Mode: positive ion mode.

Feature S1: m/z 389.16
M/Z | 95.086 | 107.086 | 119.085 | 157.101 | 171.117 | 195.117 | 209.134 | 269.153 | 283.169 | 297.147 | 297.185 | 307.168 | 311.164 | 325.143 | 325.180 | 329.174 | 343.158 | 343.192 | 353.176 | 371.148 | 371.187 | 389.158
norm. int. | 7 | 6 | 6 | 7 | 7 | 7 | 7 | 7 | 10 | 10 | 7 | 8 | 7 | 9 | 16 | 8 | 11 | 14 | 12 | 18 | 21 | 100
Small ions: 171.117 C13H15+, 119.085 C9H11+, 107.086 C8H11+, 95.086 C7H11+. Observed at 384 s.

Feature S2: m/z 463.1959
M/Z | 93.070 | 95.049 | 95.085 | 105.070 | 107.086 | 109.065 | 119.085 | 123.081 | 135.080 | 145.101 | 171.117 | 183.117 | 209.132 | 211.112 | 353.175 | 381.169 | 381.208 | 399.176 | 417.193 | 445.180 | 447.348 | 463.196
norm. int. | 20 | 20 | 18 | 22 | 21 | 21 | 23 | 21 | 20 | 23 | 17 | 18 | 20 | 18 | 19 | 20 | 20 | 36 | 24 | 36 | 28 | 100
Small ions: 171.117 C13H15+, 135.080 C9H11O+, 123.081 C8H11O+, 119.085 C9H11+, 109.065 C7H9O+, 107.086 C8H11+, 105.070 C8H9+, 95.085 C7H11+, 95.049 C6H7O+, 93.070 C7H9+. Observed at 384 s.

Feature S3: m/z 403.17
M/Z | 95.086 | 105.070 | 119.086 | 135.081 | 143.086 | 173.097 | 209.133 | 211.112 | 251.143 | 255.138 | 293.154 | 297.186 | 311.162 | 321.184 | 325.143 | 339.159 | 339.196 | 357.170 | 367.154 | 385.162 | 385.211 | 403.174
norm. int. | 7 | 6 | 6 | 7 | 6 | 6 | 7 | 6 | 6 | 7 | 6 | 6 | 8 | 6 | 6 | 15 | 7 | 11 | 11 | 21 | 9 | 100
Likely calcium adduct ion: CaC17H33NO5S+. (p = 0.52). Observed at 386 s.

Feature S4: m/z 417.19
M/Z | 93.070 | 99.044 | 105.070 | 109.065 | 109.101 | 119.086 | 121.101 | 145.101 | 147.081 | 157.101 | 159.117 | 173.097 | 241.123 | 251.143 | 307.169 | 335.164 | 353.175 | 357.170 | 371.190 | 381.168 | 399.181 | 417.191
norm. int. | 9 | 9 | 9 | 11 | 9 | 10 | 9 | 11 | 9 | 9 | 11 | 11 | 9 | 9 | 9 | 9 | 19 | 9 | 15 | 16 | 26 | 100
Small ions: 159.117 C12H15+, 121.101 C9H13+, 119.086 C9H11+, 109.101 C8H13+, 109.065 C7H9O+, 105.070 C8H9+, 99.044 C5H7O2+, 93.070 C7H9+. Observed at 387 s.

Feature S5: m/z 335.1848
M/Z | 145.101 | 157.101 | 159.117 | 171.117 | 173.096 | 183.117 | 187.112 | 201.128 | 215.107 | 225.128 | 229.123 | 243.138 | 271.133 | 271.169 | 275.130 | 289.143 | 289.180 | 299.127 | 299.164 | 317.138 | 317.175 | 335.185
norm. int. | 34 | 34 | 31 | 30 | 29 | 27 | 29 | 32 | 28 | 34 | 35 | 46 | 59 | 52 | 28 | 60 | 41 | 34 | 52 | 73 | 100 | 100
Small ions: 171.117 C13H15+, 159.117 C12H15+. Observed at 389 s.

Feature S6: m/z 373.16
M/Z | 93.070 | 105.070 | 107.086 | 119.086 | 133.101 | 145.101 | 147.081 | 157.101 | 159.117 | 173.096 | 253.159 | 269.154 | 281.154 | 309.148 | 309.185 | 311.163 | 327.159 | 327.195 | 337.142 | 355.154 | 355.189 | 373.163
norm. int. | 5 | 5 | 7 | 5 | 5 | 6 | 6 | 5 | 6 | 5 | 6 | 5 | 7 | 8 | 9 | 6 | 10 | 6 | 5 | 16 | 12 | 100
Small ions: 159.117 C12H15+, 133.101 C10H13+, 119.086 C9H11+, 107.086 C8H11+, 105.070 C8H9+, 93.070 C7H9+. Observed at 390 s.

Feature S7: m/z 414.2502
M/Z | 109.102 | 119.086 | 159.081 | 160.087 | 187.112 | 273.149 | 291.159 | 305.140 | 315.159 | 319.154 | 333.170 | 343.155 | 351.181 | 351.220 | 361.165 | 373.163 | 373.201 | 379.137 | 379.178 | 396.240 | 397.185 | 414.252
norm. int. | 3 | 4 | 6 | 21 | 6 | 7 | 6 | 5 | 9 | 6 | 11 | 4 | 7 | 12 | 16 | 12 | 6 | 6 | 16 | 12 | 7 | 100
Small ions: 160.087 C9H10N3+, 119.086 C9H11+. Observed at 392 s.

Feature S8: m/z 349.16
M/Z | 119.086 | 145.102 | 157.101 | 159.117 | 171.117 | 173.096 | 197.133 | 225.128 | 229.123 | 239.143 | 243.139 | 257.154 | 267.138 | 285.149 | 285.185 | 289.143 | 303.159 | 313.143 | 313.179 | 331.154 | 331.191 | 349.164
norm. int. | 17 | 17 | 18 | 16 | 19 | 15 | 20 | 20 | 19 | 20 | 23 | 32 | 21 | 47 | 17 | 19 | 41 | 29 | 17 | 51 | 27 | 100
Likely calcium adduct ion: CaC14H31NO4S+. (p = 0.56). Observed at 393 s.

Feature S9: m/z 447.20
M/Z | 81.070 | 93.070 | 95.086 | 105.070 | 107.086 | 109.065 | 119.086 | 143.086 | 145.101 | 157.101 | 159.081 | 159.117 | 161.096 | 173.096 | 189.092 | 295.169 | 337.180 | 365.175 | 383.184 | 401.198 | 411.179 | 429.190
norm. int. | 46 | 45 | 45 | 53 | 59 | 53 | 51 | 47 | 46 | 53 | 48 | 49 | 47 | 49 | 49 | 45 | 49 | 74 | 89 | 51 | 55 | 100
Small ions: 159.117 C12H15+, 143.086 C11H11+, 119.086 C9H11+, 109.065 C7H9O+, 107.086 C8H11+, 105.070 C8H9+, 95.086 C7H11+, 93.070 C7H9+, 81.070 C6H9+. Observed at 395 s.

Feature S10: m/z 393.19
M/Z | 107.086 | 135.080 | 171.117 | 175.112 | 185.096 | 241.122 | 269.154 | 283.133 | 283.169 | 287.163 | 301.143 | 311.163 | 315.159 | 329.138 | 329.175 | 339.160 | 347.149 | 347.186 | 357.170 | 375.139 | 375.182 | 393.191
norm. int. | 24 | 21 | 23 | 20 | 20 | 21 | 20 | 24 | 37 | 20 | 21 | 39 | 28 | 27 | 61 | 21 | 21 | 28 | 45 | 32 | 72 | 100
Small ions: 171.117 C13H15+, 135.080 C9H11O+, 107.086 C8H11+. Observed at 396 s.

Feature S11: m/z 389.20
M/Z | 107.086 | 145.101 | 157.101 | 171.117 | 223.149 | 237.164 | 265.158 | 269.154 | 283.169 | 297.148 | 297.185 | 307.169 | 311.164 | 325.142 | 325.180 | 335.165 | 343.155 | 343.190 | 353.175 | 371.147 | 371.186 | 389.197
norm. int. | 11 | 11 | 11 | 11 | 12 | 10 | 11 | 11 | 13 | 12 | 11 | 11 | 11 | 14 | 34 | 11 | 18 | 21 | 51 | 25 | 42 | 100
Likely metal adduct ion. (p = 0.61). Observed at 398 s.

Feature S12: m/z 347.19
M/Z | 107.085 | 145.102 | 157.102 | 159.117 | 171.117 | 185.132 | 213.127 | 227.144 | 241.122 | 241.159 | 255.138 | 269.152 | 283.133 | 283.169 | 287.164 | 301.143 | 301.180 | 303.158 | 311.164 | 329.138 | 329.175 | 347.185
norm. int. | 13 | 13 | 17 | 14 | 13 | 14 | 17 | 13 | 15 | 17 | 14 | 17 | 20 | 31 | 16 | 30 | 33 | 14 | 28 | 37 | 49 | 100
Small ions: 171.117 C13H15+, 159.117 C12H15+, 107.085 C8H11+. Observed at 398 s.

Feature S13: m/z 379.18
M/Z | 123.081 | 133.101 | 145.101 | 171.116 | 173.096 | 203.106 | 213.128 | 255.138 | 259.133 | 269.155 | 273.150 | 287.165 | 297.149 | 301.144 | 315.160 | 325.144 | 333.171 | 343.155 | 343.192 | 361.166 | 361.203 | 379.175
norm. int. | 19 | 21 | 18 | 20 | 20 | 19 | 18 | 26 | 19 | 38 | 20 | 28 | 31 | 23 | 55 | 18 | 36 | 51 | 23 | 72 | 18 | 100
Likely calcium adduct ion: CaC16H34NO4Cl+. (p = 0.54). Observed at 401 s.

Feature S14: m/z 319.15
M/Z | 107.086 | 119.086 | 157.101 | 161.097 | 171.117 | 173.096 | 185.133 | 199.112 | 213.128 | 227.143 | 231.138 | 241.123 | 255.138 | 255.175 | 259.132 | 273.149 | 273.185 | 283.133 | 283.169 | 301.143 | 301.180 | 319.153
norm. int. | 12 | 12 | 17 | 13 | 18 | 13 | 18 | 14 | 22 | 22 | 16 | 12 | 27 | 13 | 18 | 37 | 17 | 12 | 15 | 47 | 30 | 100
Small ions: 171.117 C13H15+, 119.086 C9H11+, 107.086 C8H11+. Observed at 401 s.

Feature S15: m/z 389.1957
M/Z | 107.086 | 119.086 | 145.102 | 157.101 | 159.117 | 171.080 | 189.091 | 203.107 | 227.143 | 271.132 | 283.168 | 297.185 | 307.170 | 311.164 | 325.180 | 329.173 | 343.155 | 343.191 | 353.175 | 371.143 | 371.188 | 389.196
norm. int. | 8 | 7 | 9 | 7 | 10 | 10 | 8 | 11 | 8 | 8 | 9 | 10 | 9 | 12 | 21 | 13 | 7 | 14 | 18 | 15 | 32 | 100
Small ions: 159.117 C12H15+, 119.086 C9H11+, 107.086 C8H11+. Observed at 406 s.

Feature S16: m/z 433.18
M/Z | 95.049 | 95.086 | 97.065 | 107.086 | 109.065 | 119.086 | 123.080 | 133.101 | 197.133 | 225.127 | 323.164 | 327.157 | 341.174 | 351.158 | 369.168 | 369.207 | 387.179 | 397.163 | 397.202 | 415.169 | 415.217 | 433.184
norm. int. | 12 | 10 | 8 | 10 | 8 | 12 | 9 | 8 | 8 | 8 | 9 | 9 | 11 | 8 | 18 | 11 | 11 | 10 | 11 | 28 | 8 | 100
Small ions: 133.101 C10H13+, 123.080 C8H11O+, 119.086 C9H11+, 109.065 C7H9O+, 107.086 C8H11+, 97.065 C6H9O+, 95.086 C7H11+, 95.049 C6H7O+. Observed at 406 s.

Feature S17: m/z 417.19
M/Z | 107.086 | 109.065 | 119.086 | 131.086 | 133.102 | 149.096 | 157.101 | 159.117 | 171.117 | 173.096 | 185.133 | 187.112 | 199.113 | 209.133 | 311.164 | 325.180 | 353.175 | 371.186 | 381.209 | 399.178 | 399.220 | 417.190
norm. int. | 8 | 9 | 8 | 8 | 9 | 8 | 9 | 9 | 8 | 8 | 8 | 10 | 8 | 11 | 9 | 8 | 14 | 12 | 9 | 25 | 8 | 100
Small ions: 171.117 C13H15+, 159.117 C12H15+, 149.096 C10H13O+, 133.102 C10H13+, 131.086 C10H11+, 119.086 C9H11+, 109.065 C7H9O+, 107.086 C8H11+. Observed at 407 s.

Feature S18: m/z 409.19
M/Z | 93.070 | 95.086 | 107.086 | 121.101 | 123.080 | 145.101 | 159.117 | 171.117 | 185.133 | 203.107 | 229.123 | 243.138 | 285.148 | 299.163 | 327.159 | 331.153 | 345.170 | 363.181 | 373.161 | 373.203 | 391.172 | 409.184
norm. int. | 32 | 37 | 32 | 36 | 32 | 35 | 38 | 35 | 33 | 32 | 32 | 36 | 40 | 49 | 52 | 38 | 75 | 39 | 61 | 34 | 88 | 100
Likely calcium adduct ion: CaC17H36NO5Cl+. (p = 0.52). Observed at 408 s.

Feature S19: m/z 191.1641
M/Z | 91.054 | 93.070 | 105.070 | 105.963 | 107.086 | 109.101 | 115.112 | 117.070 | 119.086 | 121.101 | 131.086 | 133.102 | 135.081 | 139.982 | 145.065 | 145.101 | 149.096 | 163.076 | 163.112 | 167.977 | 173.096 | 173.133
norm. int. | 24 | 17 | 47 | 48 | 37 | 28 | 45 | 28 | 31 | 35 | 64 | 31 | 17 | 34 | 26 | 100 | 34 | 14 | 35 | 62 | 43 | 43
Small ions: 115.112 C7H15O+. Observed at 411 s.

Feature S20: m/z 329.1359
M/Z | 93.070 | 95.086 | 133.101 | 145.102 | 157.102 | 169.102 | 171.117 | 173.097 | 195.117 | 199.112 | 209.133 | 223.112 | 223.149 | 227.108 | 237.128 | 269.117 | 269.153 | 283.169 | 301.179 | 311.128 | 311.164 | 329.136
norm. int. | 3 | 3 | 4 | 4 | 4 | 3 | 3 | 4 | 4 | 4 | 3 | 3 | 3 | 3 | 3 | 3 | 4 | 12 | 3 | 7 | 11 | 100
Small ions: 171.117 C13H15+, 169.102 C13H13+, 133.101 C10H13+, 95.086 C7H11+, 93.070 C7H9+. Observed at 411 s.

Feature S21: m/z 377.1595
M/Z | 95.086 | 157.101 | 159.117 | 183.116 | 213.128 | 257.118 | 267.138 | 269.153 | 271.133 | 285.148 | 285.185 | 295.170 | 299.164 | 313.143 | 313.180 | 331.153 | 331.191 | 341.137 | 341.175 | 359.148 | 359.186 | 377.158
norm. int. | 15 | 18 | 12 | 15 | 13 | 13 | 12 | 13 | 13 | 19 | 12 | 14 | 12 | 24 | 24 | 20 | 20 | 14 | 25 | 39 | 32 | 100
Small ions: 159.117 C12H15+, 95.086 C7H11+. Observed at 412 s.

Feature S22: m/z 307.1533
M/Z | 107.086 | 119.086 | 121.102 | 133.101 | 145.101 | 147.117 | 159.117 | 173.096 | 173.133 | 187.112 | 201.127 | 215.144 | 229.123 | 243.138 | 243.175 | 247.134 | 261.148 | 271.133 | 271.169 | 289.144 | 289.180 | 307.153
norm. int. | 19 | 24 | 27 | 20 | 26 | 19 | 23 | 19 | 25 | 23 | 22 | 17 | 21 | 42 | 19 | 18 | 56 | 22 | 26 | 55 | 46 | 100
Small ions: 173.133 C13H17+, 159.117 C12H15+, 147.117 C11H15+, 133.101 C10H13+, 121.102 C9H13+, 119.086 C9H11+, 107.086 C8H11+. Observed at 412 s.

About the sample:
Source given for the study: environmental samples
Instrument: Q Exactive
Run details: material: seawater dissolved organic matter; extract: PPL solid-phase extraction, methanol elution; method: C18 reverse phase, positive ESI, Q Exactive; latitude and longitude as deposited: 34.85 N, 121.50 W
Project: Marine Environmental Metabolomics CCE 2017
